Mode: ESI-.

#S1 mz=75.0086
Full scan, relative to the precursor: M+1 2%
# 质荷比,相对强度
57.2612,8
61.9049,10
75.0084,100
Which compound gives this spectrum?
The ion is C2H3O3-. This scan alone may not settle the call. It comes off at 439 s. Energy setting: 35.

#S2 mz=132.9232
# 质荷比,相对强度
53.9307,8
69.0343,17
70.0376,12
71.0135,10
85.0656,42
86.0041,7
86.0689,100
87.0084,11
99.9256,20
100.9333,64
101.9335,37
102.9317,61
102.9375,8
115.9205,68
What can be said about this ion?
Likely inorganic or metal-containing ion. (p = 0.80). It comes off at 439 s. Energy setting: 35.

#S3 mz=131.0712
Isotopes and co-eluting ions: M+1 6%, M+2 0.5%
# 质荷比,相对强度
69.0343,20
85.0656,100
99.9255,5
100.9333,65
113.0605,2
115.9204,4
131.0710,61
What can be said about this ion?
Likely inorganic or metal-containing ion. (p = 0.80). It comes off at 440 s. Energy setting: 35.

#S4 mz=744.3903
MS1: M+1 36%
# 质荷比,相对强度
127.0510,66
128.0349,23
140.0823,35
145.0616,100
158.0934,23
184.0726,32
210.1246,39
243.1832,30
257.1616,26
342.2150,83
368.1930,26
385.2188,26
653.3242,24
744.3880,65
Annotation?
Mass differences fit C3H9NO2 to 653.3242. It comes off at 443 s. Energy setting: 35.

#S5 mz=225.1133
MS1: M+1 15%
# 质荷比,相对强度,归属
59.0135,100,C2H3O2-
77.9382,7,
86.8909,6,
89.0241,28,C3H5O3-
91.9119,13,
149.9678,8,
149.9763,8,
149.9849,19,
149.9926,10,
150.0013,11,
179.0558,8,
225.1132,11,precursor
Identity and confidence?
Best ion formula, uncertain: C12H17O4-. This scan alone may not settle the call. (p = 0.77). It comes off at 443 s. Energy setting: 35.

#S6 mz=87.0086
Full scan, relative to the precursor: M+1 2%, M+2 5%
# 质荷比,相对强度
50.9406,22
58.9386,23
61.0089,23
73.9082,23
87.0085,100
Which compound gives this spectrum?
Likely inorganic or metal-containing ion. (p = 0.65). It comes off at 444 s. Energy setting: 35.

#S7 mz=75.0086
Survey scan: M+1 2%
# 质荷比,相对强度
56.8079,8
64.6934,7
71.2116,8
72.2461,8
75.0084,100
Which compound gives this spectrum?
The ion is C2H3O3-. This scan alone may not settle the call. It comes off at 444 s. Energy setting: 35.

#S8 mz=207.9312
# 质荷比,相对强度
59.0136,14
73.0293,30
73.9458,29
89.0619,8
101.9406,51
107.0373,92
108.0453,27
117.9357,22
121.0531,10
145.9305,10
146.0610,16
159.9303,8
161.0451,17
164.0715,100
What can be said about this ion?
Likely inorganic or metal-containing ion. This scan alone may not settle the call. (p = 0.78) The spectrum may be mixed. It comes off at 446 s. Energy setting: 35.

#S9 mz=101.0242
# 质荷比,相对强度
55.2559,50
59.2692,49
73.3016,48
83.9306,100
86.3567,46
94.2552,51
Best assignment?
Best ion formula, uncertain: C4H5O3-. May be an in-source fragment. The spectrum may be mixed. It comes off at 447 s. Energy setting: 35.

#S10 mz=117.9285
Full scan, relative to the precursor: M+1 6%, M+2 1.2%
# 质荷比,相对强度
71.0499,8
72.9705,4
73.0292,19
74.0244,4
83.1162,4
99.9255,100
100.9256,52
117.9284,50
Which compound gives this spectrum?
Likely inorganic or metal-containing ion. (p = 0.80). It comes off at 448 s. Energy setting: 35.

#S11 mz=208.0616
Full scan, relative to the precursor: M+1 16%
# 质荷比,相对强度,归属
70.8823,6,
73.9458,20,
80.0503,7,C5H6N-
101.9406,34,
102.9431,6,
107.0373,100,C6H5NO-•
108.0451,17,C6H6NO-
117.9358,17,
131.0382,6,
145.9304,15,
146.0607,9,C9H8NO-
164.0714,79,C9H10NO2-
205.0607,6,
208.0614,26,precursor
Best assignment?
[M-H]- of C10H11NO4; best candidate, uncertain: 2-hydroxy-5-(propanoylamino)benzoic acid, CCC(=O)Nc1ccc(O)c(C(=O)O)c1. (p = 0.64). It comes off at 448 s. Energy setting: 35.
Possible structures for C10H11NO4 [M-H]- (probability): 2-hydroxy-5-(propanoylamino)benzoic acid, CCC(=O)Nc1ccc(O)c(C(=O)O)c1 (0.64); not listed (0.36)

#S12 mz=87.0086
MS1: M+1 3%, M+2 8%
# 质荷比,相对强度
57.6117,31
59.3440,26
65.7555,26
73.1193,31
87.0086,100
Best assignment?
Best ion formula, uncertain: C3H3O3-. This scan alone may not settle the call. Much of the strong signal is not assigned to this ion. It comes off at 449 s. Energy setting: 35.

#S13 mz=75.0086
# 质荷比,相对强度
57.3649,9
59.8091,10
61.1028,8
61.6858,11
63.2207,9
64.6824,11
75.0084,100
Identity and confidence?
The ion is C2H3O3-. This scan alone may not settle the call. It comes off at 450 s. Energy setting: 35.

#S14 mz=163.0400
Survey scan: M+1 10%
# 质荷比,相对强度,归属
59.9656,17,
67.0144,18,
71.9189,15,
89.9510,18,
91.0551,65,C7H7- from *Cc1ccccc1
118.9268,22,
118.9922,27,
119.0498,100,C8H7O-
163.0400,22,precursor
What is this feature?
Likely Phenylpyruvic acid, O=C(O)C(=O)Cc1ccccc1 (C9H8O3, [M-H]-). This scan alone may not settle the call. (p = 0.81). It comes off at 452 s. Energy setting: 35.
Possible structures for C9H8O3 [M-H]- (probability): Phenylpyruvic acid, O=C(O)C(=O)Cc1ccccc1 (0.81); not listed (0.19)

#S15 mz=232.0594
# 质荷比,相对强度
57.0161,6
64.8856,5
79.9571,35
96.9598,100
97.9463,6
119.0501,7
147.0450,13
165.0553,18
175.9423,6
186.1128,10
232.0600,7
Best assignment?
Likely inorganic or metal-containing ion. This scan alone may not settle the call. (p = 0.78). It comes off at 454 s. Energy setting: 35.

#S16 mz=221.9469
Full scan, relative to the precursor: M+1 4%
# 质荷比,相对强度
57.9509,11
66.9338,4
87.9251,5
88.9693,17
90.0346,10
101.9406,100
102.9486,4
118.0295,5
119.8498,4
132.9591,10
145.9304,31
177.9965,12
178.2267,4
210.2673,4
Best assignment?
Likely inorganic or metal-containing ion. (p = 0.80). It comes off at 454 s. Energy setting: 35.

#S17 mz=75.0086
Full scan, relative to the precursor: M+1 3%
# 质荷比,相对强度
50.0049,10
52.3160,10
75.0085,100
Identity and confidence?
The ion is C2H3O3-. This scan alone may not settle the call. It comes off at 455 s. Energy setting: 35.

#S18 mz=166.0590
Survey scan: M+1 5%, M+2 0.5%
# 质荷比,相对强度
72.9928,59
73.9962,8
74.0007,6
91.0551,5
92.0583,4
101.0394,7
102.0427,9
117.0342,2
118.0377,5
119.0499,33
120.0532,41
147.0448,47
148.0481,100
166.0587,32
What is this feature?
The ion is C9H9O3-. What was isolated is the M+1 isotope of that ion. It comes off at 455 s. Energy setting: 35.

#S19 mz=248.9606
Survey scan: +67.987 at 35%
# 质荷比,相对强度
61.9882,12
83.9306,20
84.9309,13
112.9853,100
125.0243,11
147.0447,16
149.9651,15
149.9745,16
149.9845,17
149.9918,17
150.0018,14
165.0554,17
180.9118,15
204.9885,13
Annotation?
Likely inorganic or metal-containing ion. This scan alone may not settle the call. (p = 0.78). It comes off at 455 s. Energy setting: 35.

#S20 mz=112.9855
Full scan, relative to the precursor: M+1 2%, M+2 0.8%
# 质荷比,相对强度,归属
68.9954,100,CF3-
69.0343,4,
84.9905,7,CF3O-
112.9852,3,precursor
What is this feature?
Likely Trifluoroacetic acid, O=C(O)C(F)(F)F (C2HF3O2, [M-H]-). (p = 0.81). It comes off at 456 s. Energy setting: 35.
Possible structures for C2HF3O2 [M-H]- (probability): Trifluoroacetic acid, O=C(O)C(F)(F)F (0.81); not listed (0.19)

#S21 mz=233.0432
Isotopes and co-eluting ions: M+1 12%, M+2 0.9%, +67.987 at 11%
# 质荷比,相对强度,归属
72.9928,19,C2HO3-
79.9571,2,
96.9598,6,
103.0549,2,
119.0499,24,C8H7O- from *CCc1cccc(O)c1
147.0448,73,C9H7O2-
165.0554,100,C9H9O3-
Annotation?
Likely 3-(3-Hydroxyphenyl)propionic acid, O=C(O)CCc1cccc(O)c1 (C9H10O3, [M-H+HCOONa]-). Another ion of the same compound would help confirm this. (p = 0.78). It comes off at 456 s. Energy setting: 35.

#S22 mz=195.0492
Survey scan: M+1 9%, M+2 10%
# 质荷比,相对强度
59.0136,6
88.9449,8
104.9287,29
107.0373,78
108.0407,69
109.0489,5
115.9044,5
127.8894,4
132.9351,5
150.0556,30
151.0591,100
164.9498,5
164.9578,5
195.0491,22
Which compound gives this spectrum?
The ion is C9H8NO4-. What was isolated is the M+1 isotope of that ion. It comes off at 457 s. Energy setting: 35.

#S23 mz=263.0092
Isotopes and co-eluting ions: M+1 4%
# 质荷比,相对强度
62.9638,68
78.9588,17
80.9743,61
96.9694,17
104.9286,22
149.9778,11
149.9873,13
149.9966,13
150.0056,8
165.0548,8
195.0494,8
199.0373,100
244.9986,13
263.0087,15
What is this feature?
Mass differences fit H2O to 244.9986. Ranked ion formulas (unconfirmed): C5H13O8P2- 0.93. Top candidate: [M-H]- of C5H14O8P2. If C5H13O8P2-: peaks explained: 244.9986 C5H11O7P2-, 96.9694 H2O4P-, 80.9743 H2O3P-, 78.9588 O3P-. It comes off at 457 s. Energy setting: 35.

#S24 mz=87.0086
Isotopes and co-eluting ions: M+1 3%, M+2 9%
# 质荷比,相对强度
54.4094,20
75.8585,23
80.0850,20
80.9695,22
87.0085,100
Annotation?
The ion is C3H3O3-. May be an in-source fragment. It comes off at 460 s. Energy setting: 35.

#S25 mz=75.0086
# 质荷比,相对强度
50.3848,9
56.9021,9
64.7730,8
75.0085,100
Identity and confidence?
The ion is C2H3O3-. This scan alone may not settle the call. It comes off at 460 s. Energy setting: 35.

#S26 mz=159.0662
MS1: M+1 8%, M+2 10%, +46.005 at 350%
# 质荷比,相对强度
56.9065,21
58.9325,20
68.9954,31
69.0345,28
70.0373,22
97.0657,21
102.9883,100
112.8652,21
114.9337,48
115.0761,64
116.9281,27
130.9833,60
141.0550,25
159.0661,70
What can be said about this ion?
The ion is C7H11O4-. Much of the strong signal is not assigned to this ion. It comes off at 461 s. Energy setting: 35.

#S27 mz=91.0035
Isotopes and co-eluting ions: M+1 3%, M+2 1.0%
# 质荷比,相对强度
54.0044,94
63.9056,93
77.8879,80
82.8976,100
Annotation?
Likely inorganic or metal-containing ion. (p = 0.65). It comes off at 465 s. Energy setting: 35.

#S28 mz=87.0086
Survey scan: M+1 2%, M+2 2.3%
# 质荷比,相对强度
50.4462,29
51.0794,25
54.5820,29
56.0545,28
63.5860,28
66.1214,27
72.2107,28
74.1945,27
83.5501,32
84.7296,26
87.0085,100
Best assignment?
Best ion formula, uncertain: C3H3O3-. This scan alone may not settle the call. Much of the strong signal is not assigned to this ion. It comes off at 466 s. Energy setting: 35.

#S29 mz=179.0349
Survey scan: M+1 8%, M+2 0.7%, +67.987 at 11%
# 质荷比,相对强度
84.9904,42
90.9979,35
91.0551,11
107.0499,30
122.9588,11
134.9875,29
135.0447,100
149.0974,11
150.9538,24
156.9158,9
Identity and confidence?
Ion C9H7O4-, likely [M-H]- of C9H8O4; structure open. Much of the strong signal is not assigned to this ion. It comes off at 466 s. Energy setting: 35.

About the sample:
Species: Homo sapiens
Acquired on: Thermo Fusion Tribrid Orbitrap
This injection: treatment: before FMT-AID; material: colon biopsy; clinical group: ulcerative colitis; factor: Pre-FMT; chromatography: Reversed phase; ACQUITY UPLC CSH C18 (100 x 1 mm, 1.7 um); sample source: Biopsy
Title: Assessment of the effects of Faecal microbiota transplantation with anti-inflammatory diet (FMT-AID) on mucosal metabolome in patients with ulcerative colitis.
